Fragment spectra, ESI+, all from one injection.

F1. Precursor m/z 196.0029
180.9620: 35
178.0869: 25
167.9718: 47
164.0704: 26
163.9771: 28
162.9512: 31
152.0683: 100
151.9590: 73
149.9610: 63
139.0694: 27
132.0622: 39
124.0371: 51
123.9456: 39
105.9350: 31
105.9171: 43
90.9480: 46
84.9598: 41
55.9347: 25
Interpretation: Likely inorganic or metal-containing ion. (p = 0.80). tR 27.2 min.

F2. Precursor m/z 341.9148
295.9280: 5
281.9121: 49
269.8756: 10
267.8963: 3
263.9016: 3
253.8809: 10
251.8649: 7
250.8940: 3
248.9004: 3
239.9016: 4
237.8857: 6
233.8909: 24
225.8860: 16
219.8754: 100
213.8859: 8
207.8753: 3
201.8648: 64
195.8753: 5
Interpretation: Likely inorganic or metal-containing ion. (p = 0.80). tR 25.5 min.

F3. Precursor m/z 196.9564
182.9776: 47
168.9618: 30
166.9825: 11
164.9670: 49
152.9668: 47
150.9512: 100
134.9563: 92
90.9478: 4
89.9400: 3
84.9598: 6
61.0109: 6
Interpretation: Likely inorganic or metal-containing ion. (p = 0.80). tR 25.5 min.

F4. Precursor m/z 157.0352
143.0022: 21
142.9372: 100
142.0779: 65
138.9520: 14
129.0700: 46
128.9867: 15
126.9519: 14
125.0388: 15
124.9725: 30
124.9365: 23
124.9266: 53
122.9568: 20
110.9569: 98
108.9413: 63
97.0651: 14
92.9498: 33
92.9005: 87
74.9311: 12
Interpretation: Tentative composition C4H13O2S2+. This ion alone may not settle the call. Much of the strong signal is not assigned to this ion. tR 25.5 min.

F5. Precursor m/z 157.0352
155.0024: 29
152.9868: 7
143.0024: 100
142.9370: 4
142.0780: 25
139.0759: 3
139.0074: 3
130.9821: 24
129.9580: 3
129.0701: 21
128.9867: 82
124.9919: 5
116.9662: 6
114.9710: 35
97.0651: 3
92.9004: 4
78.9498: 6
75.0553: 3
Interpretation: Tentative composition C4H13O2S2+. This ion alone may not settle the call. tR 28.7 min.

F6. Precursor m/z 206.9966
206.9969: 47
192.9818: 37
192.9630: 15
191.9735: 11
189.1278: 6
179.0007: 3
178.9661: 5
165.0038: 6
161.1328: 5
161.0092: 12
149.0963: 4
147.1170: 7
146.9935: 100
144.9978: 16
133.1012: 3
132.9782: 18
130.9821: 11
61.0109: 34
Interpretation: Unknown. tR 26.1 min.

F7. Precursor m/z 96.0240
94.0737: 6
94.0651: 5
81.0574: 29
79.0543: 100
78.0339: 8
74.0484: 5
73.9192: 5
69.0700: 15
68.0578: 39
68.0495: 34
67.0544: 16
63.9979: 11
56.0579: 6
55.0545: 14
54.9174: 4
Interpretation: Mass differences fit CH4O to 63.9979. tR 26.0 min.

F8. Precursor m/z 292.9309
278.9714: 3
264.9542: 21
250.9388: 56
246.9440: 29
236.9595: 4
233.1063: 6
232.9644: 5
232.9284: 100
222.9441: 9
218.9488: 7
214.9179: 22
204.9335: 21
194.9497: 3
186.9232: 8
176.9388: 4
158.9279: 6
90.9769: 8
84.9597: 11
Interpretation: Likely inorganic or metal-containing ion. (p = 0.80). tR 24.9 min.

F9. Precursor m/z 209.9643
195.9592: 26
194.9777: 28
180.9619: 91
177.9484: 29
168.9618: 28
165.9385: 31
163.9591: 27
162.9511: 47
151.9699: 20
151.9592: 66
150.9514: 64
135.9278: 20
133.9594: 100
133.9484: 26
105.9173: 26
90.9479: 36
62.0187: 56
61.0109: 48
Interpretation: Likely inorganic or metal-containing ion. (p = 0.80). tR 25.3 min.

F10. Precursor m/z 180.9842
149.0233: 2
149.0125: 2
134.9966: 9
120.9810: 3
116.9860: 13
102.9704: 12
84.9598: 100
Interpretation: Likely inorganic or metal-containing ion. (p = 0.80). tR 25.2 min.

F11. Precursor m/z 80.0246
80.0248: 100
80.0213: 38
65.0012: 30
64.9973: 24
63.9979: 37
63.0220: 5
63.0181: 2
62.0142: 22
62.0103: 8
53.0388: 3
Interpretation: Ion formula C2H7OS+; adduct and structure open. What was isolated is the M+1 isotope of that ion. tR 29.6 min.

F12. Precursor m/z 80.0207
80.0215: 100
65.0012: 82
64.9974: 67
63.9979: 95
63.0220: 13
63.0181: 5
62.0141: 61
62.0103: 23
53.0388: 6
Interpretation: Mass differences fit H2O to 62.0103. tR 29.6 min.

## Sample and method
MS platform: Q Exactive HF
Extract: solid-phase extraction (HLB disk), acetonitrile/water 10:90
Method: LC-HRMS Q Exactive HF, positive mode
Material: river surface water
Setting: river, Luxembourg monitoring
Title: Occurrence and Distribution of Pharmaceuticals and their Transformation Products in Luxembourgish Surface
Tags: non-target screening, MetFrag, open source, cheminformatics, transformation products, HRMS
